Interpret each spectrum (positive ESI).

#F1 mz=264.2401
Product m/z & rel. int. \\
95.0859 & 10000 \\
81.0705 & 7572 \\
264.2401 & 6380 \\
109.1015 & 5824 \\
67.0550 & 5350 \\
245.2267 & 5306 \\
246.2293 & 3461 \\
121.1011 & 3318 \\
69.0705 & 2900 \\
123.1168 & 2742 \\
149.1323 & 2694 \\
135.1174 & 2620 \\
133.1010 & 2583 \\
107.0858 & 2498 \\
Neutral losses: H2O to 246.2293. Tentatively the lipid FA 18:2 (C18H32O2, [M+H-H2O]+). What was isolated is the M+1 isotope of that ion. Estimated probability 0.50. RT = 473 s

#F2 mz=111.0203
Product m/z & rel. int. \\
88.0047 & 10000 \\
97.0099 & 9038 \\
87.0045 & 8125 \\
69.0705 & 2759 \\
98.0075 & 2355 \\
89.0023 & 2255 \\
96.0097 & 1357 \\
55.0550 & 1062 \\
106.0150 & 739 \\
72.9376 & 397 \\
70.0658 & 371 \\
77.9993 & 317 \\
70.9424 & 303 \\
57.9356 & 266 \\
No confident match or formula. RT = 487 s

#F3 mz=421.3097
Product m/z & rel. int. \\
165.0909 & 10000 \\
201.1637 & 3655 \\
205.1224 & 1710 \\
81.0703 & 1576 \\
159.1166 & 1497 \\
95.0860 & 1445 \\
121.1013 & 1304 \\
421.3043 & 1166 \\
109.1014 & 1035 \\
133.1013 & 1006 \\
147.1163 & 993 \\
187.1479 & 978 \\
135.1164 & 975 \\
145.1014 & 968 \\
Best ion formula, uncertain: C29H41O2+. Estimated probability 0.76. RT = 441 s.
Chance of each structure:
  CC(C)=CCCC(C)=CC=CC(C)=CC=CC1(C)CCc2c(C)c(O)c(C)c(C)c2O1 as [M+H]+ (0.19)
  COc1cc(C)c(OC)c(CC=C(C)CC(O)C=C(C)CCC=C(C)C(O)CC=C(C)C)c1 as [M+H-2H2O]+ (in silico) (0.05)
  CC(=CCCC(C)=CCCC1(C)CCc2c(C)c(O)c(C)c(C)c2O1)CCC=C(CO)CO as [M+H-2H2O]+ (0.03)
  something else (0.73)

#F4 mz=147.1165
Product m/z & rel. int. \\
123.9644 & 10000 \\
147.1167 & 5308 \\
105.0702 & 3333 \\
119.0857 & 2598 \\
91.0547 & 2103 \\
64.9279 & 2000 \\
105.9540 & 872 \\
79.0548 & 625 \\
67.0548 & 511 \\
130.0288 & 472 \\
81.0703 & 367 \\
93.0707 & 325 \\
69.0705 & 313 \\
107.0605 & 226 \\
Neutral losses: C2H4 to 119.0857, C3H6 to 105.0702, C4H8 to 91.0547. Best ion formula, uncertain: C11H15+. RT = 463 s

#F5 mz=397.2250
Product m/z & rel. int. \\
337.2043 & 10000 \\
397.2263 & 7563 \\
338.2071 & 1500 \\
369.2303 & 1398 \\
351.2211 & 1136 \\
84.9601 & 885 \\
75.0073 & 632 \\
Neutral losses: CO to 369.2303, CH2O2 to 351.2211, C2H4O2 to 337.2043. By mass alone: 75.0073 C2H3O3+. Ranked ion formulas (unconfirmed): C18H37O7S+ (score 0.15, explains 74%). RT = 446 s

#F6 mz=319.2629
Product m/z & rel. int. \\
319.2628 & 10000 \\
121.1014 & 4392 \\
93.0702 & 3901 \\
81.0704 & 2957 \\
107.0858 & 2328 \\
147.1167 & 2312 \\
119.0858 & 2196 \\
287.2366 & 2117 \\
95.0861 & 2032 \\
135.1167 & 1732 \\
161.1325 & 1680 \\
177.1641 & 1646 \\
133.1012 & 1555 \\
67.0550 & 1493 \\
Neutral losses: CH4O to 287.2366. Tentatively the lipid FA 20:3;O methyl ester (C21H36O3, [M+H-H2O]+). Estimated probability 0.73. RT = 522 s

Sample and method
Species: Rattus norvegicus
Instrument: Q Exactive
Preparation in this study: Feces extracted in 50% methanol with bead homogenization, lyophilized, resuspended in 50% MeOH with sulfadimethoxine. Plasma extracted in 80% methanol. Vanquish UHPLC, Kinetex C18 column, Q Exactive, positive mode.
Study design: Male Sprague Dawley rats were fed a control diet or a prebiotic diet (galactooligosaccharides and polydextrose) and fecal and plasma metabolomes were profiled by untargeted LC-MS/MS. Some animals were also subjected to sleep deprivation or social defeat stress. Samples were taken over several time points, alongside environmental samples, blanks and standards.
Sample: strain: Sprague Dawley; latitude and longitude as deposited: 42.06 N, 87.67 W; material: feces; method: C18 reverse phase, positive mode, Q Exactive; extract: methanol-water methanol-water (1:1); time: time point 1; treatment: control diet
Title: ONR Primary - Stool and Plasma
MassIVE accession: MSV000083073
